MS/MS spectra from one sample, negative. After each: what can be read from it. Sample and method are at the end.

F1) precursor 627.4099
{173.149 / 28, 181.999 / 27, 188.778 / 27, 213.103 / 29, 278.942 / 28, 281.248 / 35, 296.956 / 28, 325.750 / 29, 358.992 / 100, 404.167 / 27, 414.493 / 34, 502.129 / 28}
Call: The ion is C34H59O10-. This scan alone may not settle the call. Much of the strong signal is not assigned to this ion. The spectrum may be mixed. Retention 3.0 min. Energy setting: 35.

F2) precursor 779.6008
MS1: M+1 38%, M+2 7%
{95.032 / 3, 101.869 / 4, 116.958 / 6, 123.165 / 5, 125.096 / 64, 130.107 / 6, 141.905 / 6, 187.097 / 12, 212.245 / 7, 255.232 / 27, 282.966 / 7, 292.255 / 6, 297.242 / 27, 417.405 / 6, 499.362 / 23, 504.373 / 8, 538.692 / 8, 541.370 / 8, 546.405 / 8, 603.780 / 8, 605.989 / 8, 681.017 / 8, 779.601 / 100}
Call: Likely formula C46H84O9 ([M-H]-, ion C46H83O9-). This scan alone may not settle the call. Retention 5.1 min. Energy setting: 35.

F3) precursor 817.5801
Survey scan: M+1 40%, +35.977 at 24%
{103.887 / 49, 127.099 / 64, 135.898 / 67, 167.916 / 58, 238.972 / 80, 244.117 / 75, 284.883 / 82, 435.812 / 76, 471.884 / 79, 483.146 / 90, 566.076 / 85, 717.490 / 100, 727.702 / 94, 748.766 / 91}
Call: The ion is C48H81O10-. This scan alone may not settle the call. Much of the strong signal is not assigned to this ion. Retention 3.8 min. Energy setting: 35.

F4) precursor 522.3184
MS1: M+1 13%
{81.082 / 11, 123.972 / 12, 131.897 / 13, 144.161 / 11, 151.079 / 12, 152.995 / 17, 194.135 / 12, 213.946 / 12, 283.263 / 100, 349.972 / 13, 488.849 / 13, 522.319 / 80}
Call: Tentatively the lipid PE 20:0 (C25H50NO8P, [M-H]-). Retention 2.3 min. Energy setting: 35.

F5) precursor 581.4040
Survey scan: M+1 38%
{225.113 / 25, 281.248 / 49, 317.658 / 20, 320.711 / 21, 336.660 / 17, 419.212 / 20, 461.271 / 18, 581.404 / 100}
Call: The ion is C33H57O8-. This scan alone may not settle the call. Retention 2.3 min. Energy setting: 35.

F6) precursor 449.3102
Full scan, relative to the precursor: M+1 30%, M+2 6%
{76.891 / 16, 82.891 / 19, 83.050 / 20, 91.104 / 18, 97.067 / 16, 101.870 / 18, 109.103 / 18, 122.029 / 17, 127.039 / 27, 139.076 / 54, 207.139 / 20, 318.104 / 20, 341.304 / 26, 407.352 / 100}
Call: Unassigned. Retention 3.8 min. Energy setting: 35.

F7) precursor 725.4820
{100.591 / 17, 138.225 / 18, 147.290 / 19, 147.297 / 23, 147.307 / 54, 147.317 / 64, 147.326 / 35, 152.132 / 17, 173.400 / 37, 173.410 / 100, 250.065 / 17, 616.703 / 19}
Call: The ion is C40H69O11-. Another ion of the same compound would help confirm this. Much of the strong signal is not assigned to this ion. The spectrum may be mixed. Retention 3.1 min. Energy setting: 35.

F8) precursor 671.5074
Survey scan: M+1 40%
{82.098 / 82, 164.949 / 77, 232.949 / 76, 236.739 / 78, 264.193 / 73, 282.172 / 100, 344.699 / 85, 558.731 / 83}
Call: Likely inorganic or metal-containing ion. Retention 6.0 min. Energy setting: 35.

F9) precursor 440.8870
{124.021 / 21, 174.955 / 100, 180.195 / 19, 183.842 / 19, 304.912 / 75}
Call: Likely inorganic or metal-containing ion. The spectrum may be mixed. Retention 5.0 min. Energy setting: 35.

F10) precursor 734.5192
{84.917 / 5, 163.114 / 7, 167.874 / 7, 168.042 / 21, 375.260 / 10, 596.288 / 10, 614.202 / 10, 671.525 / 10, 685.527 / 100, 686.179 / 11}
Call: No confident match or formula. Retention 5.5 min. Energy setting: 35.

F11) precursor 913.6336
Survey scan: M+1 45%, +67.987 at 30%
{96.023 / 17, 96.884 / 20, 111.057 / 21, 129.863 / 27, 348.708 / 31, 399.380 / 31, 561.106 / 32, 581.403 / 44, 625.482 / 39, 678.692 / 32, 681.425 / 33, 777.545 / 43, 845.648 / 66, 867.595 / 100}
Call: Precursor loses C2H6O to 867.595. Retention 7.2 min. Energy setting: 35.

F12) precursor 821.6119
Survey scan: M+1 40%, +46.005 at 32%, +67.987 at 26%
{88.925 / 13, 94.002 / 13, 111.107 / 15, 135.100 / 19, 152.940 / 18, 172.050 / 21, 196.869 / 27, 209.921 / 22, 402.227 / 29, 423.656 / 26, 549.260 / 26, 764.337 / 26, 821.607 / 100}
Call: Ion formula probably C48H83O10-. What was isolated is the M+2 isotope of that ion. Retention 3.6 min. Energy setting: 35.

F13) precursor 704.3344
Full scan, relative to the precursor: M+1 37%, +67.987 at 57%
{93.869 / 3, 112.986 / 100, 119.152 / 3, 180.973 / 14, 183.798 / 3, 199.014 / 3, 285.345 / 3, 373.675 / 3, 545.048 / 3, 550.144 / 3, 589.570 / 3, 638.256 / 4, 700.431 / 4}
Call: Formula candidates: C42H49ClF2NO4- (score 0.81, explains 53%). Top candidate: [M-H]- of C42H50ClF2NO4. Retention 2.8 min. Energy setting: 35.

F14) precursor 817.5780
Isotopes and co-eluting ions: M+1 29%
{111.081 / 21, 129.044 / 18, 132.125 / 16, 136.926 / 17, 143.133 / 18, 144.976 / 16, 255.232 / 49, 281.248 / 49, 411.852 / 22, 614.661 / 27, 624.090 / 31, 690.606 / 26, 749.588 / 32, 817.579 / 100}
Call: Ion formula probably C46H82NaO10-. Another ion of the same compound would help confirm this. Retention 8.2 min. Energy setting: 35.

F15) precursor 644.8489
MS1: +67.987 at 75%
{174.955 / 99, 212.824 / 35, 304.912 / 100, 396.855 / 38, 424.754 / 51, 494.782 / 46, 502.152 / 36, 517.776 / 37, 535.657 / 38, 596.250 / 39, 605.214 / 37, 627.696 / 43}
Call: Likely inorganic or metal-containing ion. Retention 4.1 min. Energy setting: 35.

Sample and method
Sample origin: Homo sapiens
MS platform: Obitrap ID-X Tribrid
Study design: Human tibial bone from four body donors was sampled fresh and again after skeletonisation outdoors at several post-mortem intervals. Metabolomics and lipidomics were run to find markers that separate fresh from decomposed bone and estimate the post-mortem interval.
Material: tibial bone
Decomposition stage: Fresh
Time: 2-10 days (fresh, pre-placement)
Method: HILIC, negative ESI, metabolomics
Clinical group: deceased body donor
Study: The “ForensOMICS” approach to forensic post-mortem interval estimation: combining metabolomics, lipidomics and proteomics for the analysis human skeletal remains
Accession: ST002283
